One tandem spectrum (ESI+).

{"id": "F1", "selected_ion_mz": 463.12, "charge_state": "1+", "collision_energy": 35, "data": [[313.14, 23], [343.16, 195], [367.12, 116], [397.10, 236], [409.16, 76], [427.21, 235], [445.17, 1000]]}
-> Tentative composition C22H23O11+. This spectrum alone may not be enough to confirm it. Eluted at 44.8 min.

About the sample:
Listed for the study as a whole: Daucus carota, Capsicum annuum, Malus pumila, Brassica oleracea var. italica
Instrument: LTQ-FT (Thermo Fisher Scientific)
Sample: isolate: KDRI2022_SE62_KP011; tissue: peeled fruit; organism: Citrus sinensis
Title: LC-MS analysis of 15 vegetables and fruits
